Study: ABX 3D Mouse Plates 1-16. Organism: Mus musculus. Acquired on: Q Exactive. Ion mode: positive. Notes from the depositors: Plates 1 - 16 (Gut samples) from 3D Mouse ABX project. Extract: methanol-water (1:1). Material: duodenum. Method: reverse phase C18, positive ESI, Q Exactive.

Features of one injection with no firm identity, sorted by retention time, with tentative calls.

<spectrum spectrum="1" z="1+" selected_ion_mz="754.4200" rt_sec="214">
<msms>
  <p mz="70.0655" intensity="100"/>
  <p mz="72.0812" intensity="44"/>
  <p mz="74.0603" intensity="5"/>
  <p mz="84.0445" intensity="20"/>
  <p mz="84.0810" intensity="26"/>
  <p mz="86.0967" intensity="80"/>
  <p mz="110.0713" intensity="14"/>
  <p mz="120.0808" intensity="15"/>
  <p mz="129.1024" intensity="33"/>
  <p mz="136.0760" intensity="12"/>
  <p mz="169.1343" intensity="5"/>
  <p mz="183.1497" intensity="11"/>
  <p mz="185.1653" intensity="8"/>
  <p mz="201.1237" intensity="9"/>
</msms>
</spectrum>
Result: By mass alone: 136.0760 C8H10NO+, 120.0808 C8H10N+, 110.0713 C5H8N3+, 86.0967 C5H12N+, 84.0810 C5H10N+, 84.0445 C4H6NO+, 72.0812 C4H10N+, 70.0655 C4H8N+. Formula: undetermined. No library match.

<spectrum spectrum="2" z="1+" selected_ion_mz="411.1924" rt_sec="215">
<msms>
  <p mz="70.0655" intensity="11" assignment="C4H8N+"/>
  <p mz="72.0812" intensity="12" assignment="C4H10N+"/>
  <p mz="84.0811" intensity="3"/>
  <p mz="86.0966" intensity="19" assignment="C5H12N+"/>
  <p mz="89.1077" intensity="2"/>
  <p mz="120.0810" intensity="3"/>
  <p mz="145.0289" intensity="27" assignment="C9H5O2+"/>
  <p mz="147.0443" intensity="47" assignment="C9H7O2+ coumaroyl acylium"/>
  <p mz="177.0550" intensity="100" assignment="C10H9O3+ feruloyl acylium"/>
  <p mz="178.0589" intensity="3"/>
  <p mz="218.1186" intensity="7" assignment="C13H16NO2+ (*CCCCNC(=O)C=Cc1ccc(O)cc1)"/>
  <p mz="235.1444" intensity="23" assignment="C13H19N2O2+ (*NCCCCNC(=O)C=Cc1ccc(O)cc1)"/>
  <p mz="236.1490" intensity="2"/>
  <p mz="265.1551" intensity="22" assignment="C14H21N2O3+"/>
</msms>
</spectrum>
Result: Likely COc1cc(C=CC(=O)NCCCCNC(=O)C=Cc2ccc(O)cc2)ccc1O (C23H26N2O5, [M+H]+). Class: Cinnamic acids and derivatives. Confidence 0.71.
Ranked candidates for C23H26N2O5 [M+H]+: COc1cc(C=CC(=O)NCCCCNC(=O)C=Cc2ccc(O)cc2)ccc1O (0.71); Coumaroyl feruloylputrescine, COc1cc(C=CC(=O)N(CCCCN)C(=O)C=Cc2ccc(O)cc2)ccc1O (0.04); none of these (0.25)

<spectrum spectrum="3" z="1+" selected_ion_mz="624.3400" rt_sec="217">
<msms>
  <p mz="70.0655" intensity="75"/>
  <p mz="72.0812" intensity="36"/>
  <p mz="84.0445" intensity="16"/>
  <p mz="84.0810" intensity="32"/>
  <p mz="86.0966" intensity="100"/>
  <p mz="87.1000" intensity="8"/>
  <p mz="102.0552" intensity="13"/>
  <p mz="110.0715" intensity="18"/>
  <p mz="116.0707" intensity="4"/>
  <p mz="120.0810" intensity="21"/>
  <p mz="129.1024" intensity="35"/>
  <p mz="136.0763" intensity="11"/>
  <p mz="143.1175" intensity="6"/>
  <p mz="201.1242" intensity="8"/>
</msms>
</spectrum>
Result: By mass alone: 136.0763 C8H10NO+, 120.0810 C8H10N+, 110.0715 C5H8N3+, 102.0552 C4H8NO2+, 86.0966 C5H12N+, 84.0810 C5H10N+, 84.0445 C4H6NO+, 72.0812 C4H10N+, 70.0655 C4H8N+. Formula: undetermined. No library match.

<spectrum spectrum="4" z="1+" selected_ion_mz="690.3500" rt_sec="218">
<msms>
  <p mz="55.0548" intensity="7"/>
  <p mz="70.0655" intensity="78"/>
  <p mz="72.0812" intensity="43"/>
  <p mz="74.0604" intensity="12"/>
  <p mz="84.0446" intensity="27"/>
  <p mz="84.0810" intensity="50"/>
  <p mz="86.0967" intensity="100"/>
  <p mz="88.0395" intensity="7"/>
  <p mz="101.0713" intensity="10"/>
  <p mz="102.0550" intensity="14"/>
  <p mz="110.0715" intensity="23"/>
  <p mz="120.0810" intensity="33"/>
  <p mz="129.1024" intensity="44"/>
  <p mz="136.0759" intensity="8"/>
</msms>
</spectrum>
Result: By mass alone: 136.0759 C8H10NO+, 120.0810 C8H10N+, 110.0715 C5H8N3+, 102.0550 C4H8NO2+, 101.0713 C4H9N2O+, 88.0395 C3H6NO2+, 86.0967 C5H12N+, 84.0810 C5H10N+, 84.0446 C4H6NO+, 74.0604 C3H8NO+, 72.0812 C4H10N+, 70.0655 C4H8N+, 55.0548 C4H7+. Formula: undetermined. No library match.

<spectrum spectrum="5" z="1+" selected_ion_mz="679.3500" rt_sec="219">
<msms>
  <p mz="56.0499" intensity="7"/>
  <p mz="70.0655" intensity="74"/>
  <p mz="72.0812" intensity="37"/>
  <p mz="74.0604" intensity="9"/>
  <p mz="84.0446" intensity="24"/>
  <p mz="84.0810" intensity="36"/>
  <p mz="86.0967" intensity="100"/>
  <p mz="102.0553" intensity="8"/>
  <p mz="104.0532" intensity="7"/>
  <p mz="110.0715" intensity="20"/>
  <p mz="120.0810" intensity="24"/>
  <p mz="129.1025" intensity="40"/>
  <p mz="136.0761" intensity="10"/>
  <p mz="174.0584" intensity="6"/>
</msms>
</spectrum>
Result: By mass alone: 136.0761 C8H10NO+, 120.0810 C8H10N+, 110.0715 C5H8N3+, 102.0553 C4H8NO2+, 86.0967 C5H12N+, 84.0810 C5H10N+, 84.0446 C4H6NO+, 74.0604 C3H8NO+, 72.0812 C4H10N+, 70.0655 C4H8N+, 56.0499 C3H6N+. Formula: undetermined. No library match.

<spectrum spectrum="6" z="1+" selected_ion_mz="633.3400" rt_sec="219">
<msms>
  <p mz="56.0500" intensity="9" assignment="C3H6N+"/>
  <p mz="70.0656" intensity="74" assignment="C4H8N+"/>
  <p mz="72.0811" intensity="36" assignment="C4H10N+"/>
  <p mz="74.0604" intensity="7" assignment="C3H8NO+"/>
  <p mz="84.0447" intensity="20" assignment="C4H6NO+"/>
  <p mz="84.0811" intensity="28" assignment="C5H10N+"/>
  <p mz="86.0967" intensity="100" assignment="C5H12N+"/>
  <p mz="101.0711" intensity="7" assignment="C4H9N2O+"/>
  <p mz="102.0551" intensity="11" assignment="C4H8NO2+"/>
  <p mz="104.0531" intensity="8"/>
  <p mz="110.0714" intensity="17" assignment="C5H8N3+"/>
  <p mz="120.0813" intensity="20" assignment="C8H10N+"/>
  <p mz="129.1024" intensity="27"/>
  <p mz="136.0766" intensity="12" assignment="C8H10NO+"/>
</msms>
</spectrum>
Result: Best ion formula, uncertain: C34H45N6O6+. This ion alone may not settle the call. Confidence 0.72.

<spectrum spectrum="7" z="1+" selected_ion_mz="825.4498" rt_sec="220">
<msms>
  <p mz="56.0501" intensity="5" assignment="C3H6N+"/>
  <p mz="70.0655" intensity="100" assignment="C4H8N+"/>
  <p mz="72.0812" intensity="41" assignment="C4H10N+"/>
  <p mz="84.0447" intensity="24" assignment="C4H6NO+"/>
  <p mz="84.0811" intensity="36" assignment="C5H10N+"/>
  <p mz="86.0967" intensity="89" assignment="C5H12N+"/>
  <p mz="87.0556" intensity="5" assignment="C3H7N2O+"/>
  <p mz="101.0710" intensity="14" assignment="C4H9N2O+"/>
  <p mz="110.0715" intensity="11" assignment="C5H8N3+"/>
  <p mz="120.0811" intensity="28" assignment="C8H10N+"/>
  <p mz="129.1025" intensity="37"/>
  <p mz="136.0762" intensity="11" assignment="C8H10NO+"/>
  <p mz="155.0821" intensity="5" assignment="C7H11N2O2+"/>
  <p mz="181.0970" intensity="6" assignment="C9H13N2O2+"/>
</msms>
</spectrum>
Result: Best ion formula, uncertain: C41H61N8O10+. A better scan would help confirm this. Confidence 0.76.

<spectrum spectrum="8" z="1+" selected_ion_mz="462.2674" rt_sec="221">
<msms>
  <p mz="126.0221" intensity="100" assignment="C2H8NO3S+"/>
  <p mz="133.1013" intensity="11" assignment="C10H13+"/>
  <p mz="145.1014" intensity="12" assignment="C11H13+"/>
  <p mz="147.1170" intensity="16" assignment="C11H15+"/>
  <p mz="159.1171" intensity="33" assignment="C12H15+"/>
  <p mz="161.1327" intensity="27" assignment="C12H17+"/>
  <p mz="175.1483" intensity="12" assignment="C13H19+"/>
  <p mz="185.1328" intensity="17" assignment="C14H17+"/>
  <p mz="199.1483" intensity="23" assignment="C15H19+"/>
  <p mz="208.0641" intensity="23" assignment="C7H14NO4S+"/>
  <p mz="213.1641" intensity="17" assignment="C16H21+"/>
  <p mz="319.2423" intensity="25" assignment="C24H31+"/>
  <p mz="337.2528" intensity="36" assignment="C24H33O+"/>
  <p mz="462.2679" intensity="40" assignment="C26H40NO4S+ precursor"/>
</msms>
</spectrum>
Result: Best ion formula, uncertain: C26H40NO4S+. Confidence 0.64.

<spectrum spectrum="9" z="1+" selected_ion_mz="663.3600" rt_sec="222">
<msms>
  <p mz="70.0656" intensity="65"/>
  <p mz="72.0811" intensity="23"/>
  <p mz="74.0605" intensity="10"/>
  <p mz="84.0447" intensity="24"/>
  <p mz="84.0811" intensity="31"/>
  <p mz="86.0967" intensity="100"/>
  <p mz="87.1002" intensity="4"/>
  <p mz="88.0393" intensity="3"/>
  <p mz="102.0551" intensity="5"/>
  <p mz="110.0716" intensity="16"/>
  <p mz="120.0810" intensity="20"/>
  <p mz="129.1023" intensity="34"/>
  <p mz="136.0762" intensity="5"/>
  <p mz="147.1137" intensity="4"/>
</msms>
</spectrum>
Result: By mass alone: 136.0762 C8H10NO+, 120.0810 C8H10N+, 110.0716 C5H8N3+, 102.0551 C4H8NO2+, 86.0967 C5H12N+, 84.0811 C5H10N+, 84.0447 C4H6NO+, 74.0605 C3H8NO+, 72.0811 C4H10N+, 70.0656 C4H8N+. Formula: undetermined. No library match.

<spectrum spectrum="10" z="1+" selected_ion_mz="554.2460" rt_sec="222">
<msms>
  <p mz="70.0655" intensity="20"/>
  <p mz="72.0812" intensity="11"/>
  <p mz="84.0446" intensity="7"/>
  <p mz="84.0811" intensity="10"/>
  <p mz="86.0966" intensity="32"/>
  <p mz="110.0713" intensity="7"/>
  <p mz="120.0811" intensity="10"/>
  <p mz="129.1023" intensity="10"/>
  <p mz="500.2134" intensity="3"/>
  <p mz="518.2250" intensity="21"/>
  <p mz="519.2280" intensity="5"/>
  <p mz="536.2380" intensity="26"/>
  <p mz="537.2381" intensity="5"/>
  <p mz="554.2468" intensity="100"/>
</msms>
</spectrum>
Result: Losses from the precursor: H2O to 536.2380, 2 H2O to 518.2250. By mass alone: 120.0811 C8H10N+, 110.0713 C5H8N3+, 86.0966 C5H12N+, 84.0811 C5H10N+, 84.0446 C4H6NO+, 72.0812 C4H10N+, 70.0655 C4H8N+. Tentative formulas, best first: C24H36N5O10+ (score 0.20, explains 92%). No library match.

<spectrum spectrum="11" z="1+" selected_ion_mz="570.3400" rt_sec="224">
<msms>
  <p mz="60.0813" intensity="4"/>
  <p mz="70.0656" intensity="8" assignment="C4H8N+"/>
  <p mz="72.0813" intensity="4" assignment="C4H10N+"/>
  <p mz="84.0446" intensity="3"/>
  <p mz="84.0811" intensity="4" assignment="C5H10N+"/>
  <p mz="86.0967" intensity="30" assignment="C5H12N+"/>
  <p mz="104.1072" intensity="43" assignment="C5H14NO+"/>
  <p mz="125.0004" intensity="6" assignment="C2H6O4P+"/>
  <p mz="129.1027" intensity="6"/>
  <p mz="184.0737" intensity="100" assignment="C5H15NO4P+"/>
  <p mz="185.0771" intensity="3"/>
  <p mz="516.1871" intensity="3"/>
  <p mz="534.1957" intensity="5"/>
  <p mz="552.2072" intensity="4"/>
</msms>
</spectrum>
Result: Tentatively the lipid LPC 18:1;O3 (C26H52NO10P, [M+H]+). Confidence 0.93.

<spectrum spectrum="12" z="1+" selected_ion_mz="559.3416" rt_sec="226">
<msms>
  <p mz="70.0655" intensity="14" assignment="C4H8N+"/>
  <p mz="72.0812" intensity="7" assignment="C4H10N+"/>
  <p mz="84.0811" intensity="6" assignment="C5H10N+"/>
  <p mz="86.0966" intensity="19" assignment="C5H12N+"/>
  <p mz="126.0222" intensity="100" assignment="C2H8NO3S+"/>
  <p mz="159.1169" intensity="8" assignment="C12H15+"/>
  <p mz="161.1331" intensity="7" assignment="C12H17+"/>
  <p mz="208.0634" intensity="5"/>
  <p mz="319.2433" intensity="7" assignment="C16H35N2O2S+"/>
  <p mz="337.2523" intensity="16" assignment="C16H37N2O3S+"/>
  <p mz="355.2638" intensity="11"/>
  <p mz="462.2684" intensity="24" assignment="C26H40NO4S+"/>
  <p mz="480.2792" intensity="27" assignment="C26H42NO5S+"/>
  <p mz="481.2842" intensity="6"/>
</msms>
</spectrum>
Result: Best ion formula, uncertain: C28H51N2O7S+. Confidence 0.59.
Ranked candidates for C28H47NO7S [M+NH4]+: CC(CCC(=O)NCCS(=O)(=O)O)C1CCC2C3C(=O)CC4CC(OCCO)CCC4(C)C3CCC12C (in silico) (0.11); none of these (0.89)

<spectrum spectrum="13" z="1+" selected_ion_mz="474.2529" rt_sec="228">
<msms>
  <p mz="71.0860" intensity="14" assignment="C5H11+"/>
  <p mz="85.0109" intensity="6" assignment="C4H5S+"/>
  <p mz="86.0060" intensity="7" assignment="C3H4NS+"/>
  <p mz="86.0966" intensity="8" assignment="C5H12N+"/>
  <p mz="99.0805" intensity="14" assignment="C6H11O+"/>
  <p mz="102.0373" intensity="19" assignment="C4H8NS+"/>
  <p mz="131.0165" intensity="16" assignment="C5H7O2S+"/>
  <p mz="132.0116" intensity="100" assignment="C4H6NO2S+"/>
  <p mz="148.0429" intensity="79" assignment="C5H10NO2S+"/>
  <p mz="157.1015" intensity="7" assignment="C12H13+"/>
  <p mz="175.1122" intensity="8" assignment="C12H15O+"/>
  <p mz="176.0378" intensity="11" assignment="C6H10NO3S+"/>
  <p mz="438.2310" intensity="14" assignment="C23H36NO5S+"/>
  <p mz="456.2439" intensity="6" assignment="C23H38NO6S+"/>
</msms>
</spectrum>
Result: C23H40NO7S+; most likely C23H39NO7S as [M+H]+. No structure assigned. Class: Carboxylic acids and derivatives. Confidence 0.86.

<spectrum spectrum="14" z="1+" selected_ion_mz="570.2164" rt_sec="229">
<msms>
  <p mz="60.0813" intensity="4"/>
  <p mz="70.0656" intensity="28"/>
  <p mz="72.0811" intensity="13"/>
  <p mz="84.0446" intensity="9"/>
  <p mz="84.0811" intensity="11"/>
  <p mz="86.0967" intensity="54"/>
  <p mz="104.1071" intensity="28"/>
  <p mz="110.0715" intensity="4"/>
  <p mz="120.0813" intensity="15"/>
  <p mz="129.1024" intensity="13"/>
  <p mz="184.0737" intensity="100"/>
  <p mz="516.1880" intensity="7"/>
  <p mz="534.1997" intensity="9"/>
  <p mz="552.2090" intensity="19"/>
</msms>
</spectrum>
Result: By mass alone: 120.0813 C8H10N+, 104.1071 C5H14NO+, 86.0967 C5H12N+, 84.0811 C5H10N+, 84.0446 C4H6NO+, 72.0811 C4H10N+, 70.0656 C4H8N+. Formula: undetermined. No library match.

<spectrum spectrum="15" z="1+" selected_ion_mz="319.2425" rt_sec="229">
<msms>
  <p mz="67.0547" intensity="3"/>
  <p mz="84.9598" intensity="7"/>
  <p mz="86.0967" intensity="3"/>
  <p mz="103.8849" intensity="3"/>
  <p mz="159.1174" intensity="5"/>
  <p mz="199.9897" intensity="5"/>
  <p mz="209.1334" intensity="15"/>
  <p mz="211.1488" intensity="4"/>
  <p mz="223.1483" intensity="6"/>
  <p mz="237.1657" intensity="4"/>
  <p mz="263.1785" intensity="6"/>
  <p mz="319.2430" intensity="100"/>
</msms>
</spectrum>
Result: By mass alone: 159.1174 C12H15+, 86.0967 C5H12N+, 67.0547 C5H7+. Formula: undetermined. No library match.

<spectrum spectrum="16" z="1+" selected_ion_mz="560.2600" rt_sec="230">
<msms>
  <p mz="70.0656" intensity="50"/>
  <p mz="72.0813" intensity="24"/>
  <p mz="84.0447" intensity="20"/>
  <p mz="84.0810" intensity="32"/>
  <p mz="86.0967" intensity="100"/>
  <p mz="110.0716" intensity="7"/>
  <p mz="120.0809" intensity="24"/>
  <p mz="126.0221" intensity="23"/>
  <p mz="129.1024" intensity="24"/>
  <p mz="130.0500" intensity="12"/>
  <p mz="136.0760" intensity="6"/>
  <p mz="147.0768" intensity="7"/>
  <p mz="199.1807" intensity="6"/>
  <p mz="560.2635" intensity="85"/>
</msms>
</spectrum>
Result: By mass alone: 147.0768 C5H11N2O3+, 136.0760 C8H10NO+, 130.0500 C5H8NO3+, 120.0809 C8H10N+, 110.0716 C5H8N3+, 86.0967 C5H12N+, 84.0810 C5H10N+, 84.0447 C4H6NO+, 72.0813 C4H10N+, 70.0656 C4H8N+. Tentative formulas, best first: C28H38N3O9+ (score 0.18, explains 95%). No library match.

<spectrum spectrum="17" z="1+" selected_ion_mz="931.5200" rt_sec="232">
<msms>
  <p mz="70.0656" intensity="61" assignment="C4H8N+"/>
  <p mz="72.0813" intensity="28" assignment="C4H10N+"/>
  <p mz="74.0604" intensity="6" assignment="C3H8NO+"/>
  <p mz="84.0447" intensity="8" assignment="C4H6NO+"/>
  <p mz="84.0811" intensity="23" assignment="C5H10N+"/>
  <p mz="86.0967" intensity="83" assignment="C5H12N+"/>
  <p mz="110.0720" intensity="7" assignment="C5H8N3+"/>
  <p mz="120.0812" intensity="18" assignment="C8H10N+"/>
  <p mz="129.1025" intensity="28"/>
  <p mz="159.0922" intensity="100" assignment="C10H11N2+"/>
  <p mz="159.1132" intensity="15" assignment="C7H15N2O2+"/>
  <p mz="187.0871" intensity="7" assignment="C11H11N2O+"/>
  <p mz="187.1089" intensity="8" assignment="C8H15N2O3+"/>
  <p mz="373.1878" intensity="8"/>
</msms>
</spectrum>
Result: Best ion formula, uncertain: C44H71N10O12+. A better scan would help confirm this. Confidence 0.86.
Ranked candidates for C44H70N10O12 [M+H]+: CC(C)CC(NC(=O)C(CC(C)C)NC(=O)C(CO)NC(=O)CNC(=O)CNC(=O)C(CC(C)C)NC(=O)C(Cc1c[nH]c2ccccc12)NC(=O)C(NC(=O)C(N)CO)C(C)C)C(=O)O (0.14); none of these (0.86)

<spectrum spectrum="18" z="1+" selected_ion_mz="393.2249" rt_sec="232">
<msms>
  <p mz="331.1866" intensity="1"/>
  <p mz="357.2031" intensity="2"/>
  <p mz="375.2151" intensity="28" assignment="C20H32NaO5+"/>
  <p mz="376.2188" intensity="3"/>
  <p mz="393.2257" intensity="100" assignment="C20H34NaO6+ precursor"/>
</msms>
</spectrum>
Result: [M+Na]+ of C20H34O6; best candidate, uncertain: 6-keto-PGF1a, CCCCCC(O)C=CC1C(O)CC(O)C1CC(=O)CCCCC(=O)O. Class: Fatty Acyls. Confidence 0.65.
Ranked candidates for C20H34O6 [M+Na]+: 6-keto-PGF1a, CCCCCC(O)C=CC1C(O)CC(O)C1CC(=O)CCCCC(=O)O (0.65); TXB2, CCCCCC(O)C=CC1OC(O)CC(O)C1CC=CCCCC(=O)O (0.12); 19R-Hydroxy-PGE1, CC(O)CCCC(O)C=CC1C(O)CC(=O)C1CCCCCCC(=O)O (0.06); none of these (0.17)

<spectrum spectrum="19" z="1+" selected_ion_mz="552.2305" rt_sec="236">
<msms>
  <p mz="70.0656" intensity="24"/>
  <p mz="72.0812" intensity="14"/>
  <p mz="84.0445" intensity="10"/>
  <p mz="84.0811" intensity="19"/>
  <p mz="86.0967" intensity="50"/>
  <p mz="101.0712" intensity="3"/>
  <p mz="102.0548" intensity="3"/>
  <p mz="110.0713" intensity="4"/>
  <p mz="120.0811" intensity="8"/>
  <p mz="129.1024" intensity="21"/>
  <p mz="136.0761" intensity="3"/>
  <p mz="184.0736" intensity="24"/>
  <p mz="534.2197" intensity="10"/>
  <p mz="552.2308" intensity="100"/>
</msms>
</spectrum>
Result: Losses from the precursor: H2O to 534.2197. By mass alone: 136.0761 C8H10NO+, 120.0811 C8H10N+, 110.0713 C5H8N3+, 102.0548 C4H8NO2+, 101.0712 C4H9N2O+, 86.0967 C5H12N+, 84.0811 C5H10N+, 84.0445 C4H6NO+, 72.0812 C4H10N+, 70.0656 C4H8N+. Tentative formulas, best first: C24H34N5O10+ (score 0.29, explains 87%). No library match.

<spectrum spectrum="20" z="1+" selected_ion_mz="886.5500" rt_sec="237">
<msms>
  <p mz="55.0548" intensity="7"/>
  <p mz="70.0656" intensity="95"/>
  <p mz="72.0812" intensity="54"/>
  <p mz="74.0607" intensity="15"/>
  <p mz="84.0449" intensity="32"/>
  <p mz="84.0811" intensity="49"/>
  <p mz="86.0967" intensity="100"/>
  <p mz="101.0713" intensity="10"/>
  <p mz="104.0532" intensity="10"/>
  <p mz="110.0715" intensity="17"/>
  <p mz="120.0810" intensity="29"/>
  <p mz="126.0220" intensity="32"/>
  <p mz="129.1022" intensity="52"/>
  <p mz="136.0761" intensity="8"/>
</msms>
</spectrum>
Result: By mass alone: 136.0761 C8H10NO+, 120.0810 C8H10N+, 110.0715 C5H8N3+, 101.0713 C4H9N2O+, 86.0967 C5H12N+, 84.0811 C5H10N+, 84.0449 C4H6NO+, 74.0607 C3H8NO+, 72.0812 C4H10N+, 70.0656 C4H8N+, 55.0548 C4H7+. Formula: undetermined. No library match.

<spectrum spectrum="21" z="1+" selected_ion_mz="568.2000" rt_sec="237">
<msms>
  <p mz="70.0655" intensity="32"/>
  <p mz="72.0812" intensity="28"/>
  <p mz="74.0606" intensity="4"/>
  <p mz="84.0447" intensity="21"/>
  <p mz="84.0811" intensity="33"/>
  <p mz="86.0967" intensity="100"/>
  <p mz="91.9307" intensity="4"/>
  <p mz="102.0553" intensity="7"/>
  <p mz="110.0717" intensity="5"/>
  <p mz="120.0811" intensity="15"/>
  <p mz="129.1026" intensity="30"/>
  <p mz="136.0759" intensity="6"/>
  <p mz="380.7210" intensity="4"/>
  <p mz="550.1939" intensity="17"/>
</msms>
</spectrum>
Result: By mass alone: 136.0759 C8H10NO+, 120.0811 C8H10N+, 102.0553 C4H8NO2+, 86.0967 C5H12N+, 84.0811 C5H10N+, 84.0447 C4H6NO+, 72.0812 C4H10N+, 70.0655 C4H8N+. Tentative formulas, best first: C21H34N3O15+ (score 0.09, explains 74%). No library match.

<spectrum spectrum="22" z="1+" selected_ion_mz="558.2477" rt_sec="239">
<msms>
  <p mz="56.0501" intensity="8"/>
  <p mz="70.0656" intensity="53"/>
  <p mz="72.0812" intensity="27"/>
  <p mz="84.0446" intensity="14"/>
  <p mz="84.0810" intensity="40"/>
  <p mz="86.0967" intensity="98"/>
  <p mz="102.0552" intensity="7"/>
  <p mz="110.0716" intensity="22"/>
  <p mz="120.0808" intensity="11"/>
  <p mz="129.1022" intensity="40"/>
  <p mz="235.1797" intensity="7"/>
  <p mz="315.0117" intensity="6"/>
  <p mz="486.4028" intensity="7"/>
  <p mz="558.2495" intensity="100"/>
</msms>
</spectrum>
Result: By mass alone: 120.0808 C8H10N+, 110.0716 C5H8N3+, 102.0552 C4H8NO2+, 86.0967 C5H12N+, 84.0810 C5H10N+, 84.0446 C4H6NO+, 72.0812 C4H10N+, 70.0656 C4H8N+, 56.0501 C3H6N+. Formula: undetermined. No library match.

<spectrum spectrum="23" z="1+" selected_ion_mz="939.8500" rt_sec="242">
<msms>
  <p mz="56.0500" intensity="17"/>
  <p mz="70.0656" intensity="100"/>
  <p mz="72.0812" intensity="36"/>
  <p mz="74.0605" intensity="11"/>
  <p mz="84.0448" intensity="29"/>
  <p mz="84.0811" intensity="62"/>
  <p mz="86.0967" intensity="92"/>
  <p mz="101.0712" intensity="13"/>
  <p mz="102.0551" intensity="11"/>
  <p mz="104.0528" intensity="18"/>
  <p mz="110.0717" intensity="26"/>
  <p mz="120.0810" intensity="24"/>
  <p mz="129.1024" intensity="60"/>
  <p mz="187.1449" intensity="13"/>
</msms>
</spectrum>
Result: By mass alone: 120.0810 C8H10N+, 102.0551 C4H8NO2+, 101.0712 C4H9N2O+, 86.0967 C5H12N+, 84.0811 C5H10N+, 84.0448 C4H6NO+, 74.0605 C3H8NO+, 72.0812 C4H10N+, 70.0656 C4H8N+, 56.0500 C3H6N+. Formula: undetermined. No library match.

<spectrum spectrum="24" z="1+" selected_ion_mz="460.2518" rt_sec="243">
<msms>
  <p mz="86.0968" intensity="13" assignment="C5H12N+"/>
  <p mz="126.0222" intensity="100" assignment="C2H8NO3S+"/>
  <p mz="183.1176" intensity="11" assignment="C14H15+"/>
  <p mz="197.1328" intensity="12" assignment="C15H17+"/>
  <p mz="208.0646" intensity="46" assignment="C7H14NO4S+"/>
  <p mz="209.1333" intensity="14" assignment="C16H17+"/>
  <p mz="223.1491" intensity="11" assignment="C17H19+"/>
  <p mz="227.1437" intensity="15" assignment="C16H19O+"/>
  <p mz="235.1486" intensity="23" assignment="C18H19+"/>
  <p mz="253.1602" intensity="15" assignment="C18H21O+"/>
  <p mz="317.2268" intensity="30" assignment="C24H29+"/>
  <p mz="335.2378" intensity="99" assignment="C24H31O+"/>
  <p mz="336.2412" intensity="9"/>
  <p mz="460.2520" intensity="49" assignment="C26H38NO4S+ precursor"/>
</msms>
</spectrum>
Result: Best ion formula, uncertain: C26H38NO4S+. Confidence 0.53.

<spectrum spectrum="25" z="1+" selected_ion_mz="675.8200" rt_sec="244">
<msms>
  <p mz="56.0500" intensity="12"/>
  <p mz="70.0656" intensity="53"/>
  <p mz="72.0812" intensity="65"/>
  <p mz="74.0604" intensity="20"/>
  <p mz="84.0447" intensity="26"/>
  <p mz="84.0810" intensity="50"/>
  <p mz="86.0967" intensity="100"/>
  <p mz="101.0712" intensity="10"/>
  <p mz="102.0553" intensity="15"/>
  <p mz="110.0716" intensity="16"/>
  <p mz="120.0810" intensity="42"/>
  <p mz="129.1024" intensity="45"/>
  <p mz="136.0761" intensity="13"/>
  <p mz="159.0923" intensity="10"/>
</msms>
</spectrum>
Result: By mass alone: 159.0923 C10H11N2+, 136.0761 C8H10NO+, 120.0810 C8H10N+, 110.0716 C5H8N3+, 102.0553 C4H8NO2+, 101.0712 C4H9N2O+, 86.0967 C5H12N+, 84.0810 C5H10N+, 84.0447 C4H6NO+, 74.0604 C3H8NO+, 72.0812 C4H10N+, 70.0656 C4H8N+, 56.0500 C3H6N+. Formula: undetermined. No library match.

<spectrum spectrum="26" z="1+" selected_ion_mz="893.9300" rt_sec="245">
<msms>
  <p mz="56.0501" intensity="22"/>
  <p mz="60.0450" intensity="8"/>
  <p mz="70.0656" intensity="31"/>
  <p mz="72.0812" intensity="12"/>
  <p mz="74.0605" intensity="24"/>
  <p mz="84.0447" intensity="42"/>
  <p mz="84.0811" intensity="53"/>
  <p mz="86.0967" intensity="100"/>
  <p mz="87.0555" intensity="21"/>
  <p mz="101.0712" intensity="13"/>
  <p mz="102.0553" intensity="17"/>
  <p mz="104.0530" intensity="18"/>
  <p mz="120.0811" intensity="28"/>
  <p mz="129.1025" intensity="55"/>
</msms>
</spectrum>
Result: By mass alone: 120.0811 C8H10N+, 102.0553 C4H8NO2+, 101.0712 C4H9N2O+, 87.0555 C3H7N2O+, 86.0967 C5H12N+, 84.0811 C5H10N+, 84.0447 C4H6NO+, 74.0605 C3H8NO+, 72.0812 C4H10N+, 70.0656 C4H8N+, 60.0450 C2H6NO+, 56.0501 C3H6N+. Formula: undetermined. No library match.

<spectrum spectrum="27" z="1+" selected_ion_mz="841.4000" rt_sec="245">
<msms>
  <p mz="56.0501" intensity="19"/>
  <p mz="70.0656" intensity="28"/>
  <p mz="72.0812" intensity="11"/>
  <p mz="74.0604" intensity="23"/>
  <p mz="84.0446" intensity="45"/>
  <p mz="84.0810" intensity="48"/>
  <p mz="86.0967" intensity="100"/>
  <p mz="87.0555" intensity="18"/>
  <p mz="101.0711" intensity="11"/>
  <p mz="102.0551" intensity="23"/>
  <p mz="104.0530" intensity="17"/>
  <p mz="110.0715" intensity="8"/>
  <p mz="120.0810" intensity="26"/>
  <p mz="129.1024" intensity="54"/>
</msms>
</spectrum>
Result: By mass alone: 120.0810 C8H10N+, 110.0715 C5H8N3+, 102.0551 C4H8NO2+, 101.0711 C4H9N2O+, 87.0555 C3H7N2O+, 86.0967 C5H12N+, 84.0810 C5H10N+, 84.0446 C4H6NO+, 74.0604 C3H8NO+, 72.0812 C4H10N+, 70.0656 C4H8N+, 56.0501 C3H6N+. Formula: undetermined. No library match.

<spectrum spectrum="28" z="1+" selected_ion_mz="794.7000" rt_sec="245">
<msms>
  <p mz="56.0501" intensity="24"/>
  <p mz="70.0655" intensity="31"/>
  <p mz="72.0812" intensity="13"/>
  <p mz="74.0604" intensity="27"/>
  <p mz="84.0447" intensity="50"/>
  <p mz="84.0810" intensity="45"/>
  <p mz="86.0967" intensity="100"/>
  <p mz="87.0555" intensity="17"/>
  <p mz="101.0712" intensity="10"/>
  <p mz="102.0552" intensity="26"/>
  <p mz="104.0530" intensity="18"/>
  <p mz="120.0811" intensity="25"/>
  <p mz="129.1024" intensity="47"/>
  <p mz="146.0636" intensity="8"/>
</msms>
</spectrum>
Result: By mass alone: 120.0811 C8H10N+, 102.0552 C4H8NO2+, 101.0712 C4H9N2O+, 87.0555 C3H7N2O+, 86.0967 C5H12N+, 84.0810 C5H10N+, 84.0447 C4H6NO+, 74.0604 C3H8NO+, 72.0812 C4H10N+, 70.0655 C4H8N+, 56.0501 C3H6N+. Formula: undetermined. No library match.

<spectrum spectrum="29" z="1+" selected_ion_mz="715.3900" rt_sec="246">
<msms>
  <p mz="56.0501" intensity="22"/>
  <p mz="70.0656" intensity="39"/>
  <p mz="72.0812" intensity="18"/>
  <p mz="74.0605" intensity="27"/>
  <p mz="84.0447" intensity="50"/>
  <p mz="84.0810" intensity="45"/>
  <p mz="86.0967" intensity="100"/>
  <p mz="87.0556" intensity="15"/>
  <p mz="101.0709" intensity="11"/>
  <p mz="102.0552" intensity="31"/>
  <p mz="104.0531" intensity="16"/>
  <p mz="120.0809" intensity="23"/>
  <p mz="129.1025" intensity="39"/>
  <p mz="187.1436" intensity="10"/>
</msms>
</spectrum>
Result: By mass alone: 120.0809 C8H10N+, 102.0552 C4H8NO2+, 101.0709 C4H9N2O+, 87.0556 C3H7N2O+, 86.0967 C5H12N+, 84.0810 C5H10N+, 84.0447 C4H6NO+, 74.0605 C3H8NO+, 72.0812 C4H10N+, 70.0656 C4H8N+, 56.0501 C3H6N+. Formula: undetermined. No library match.
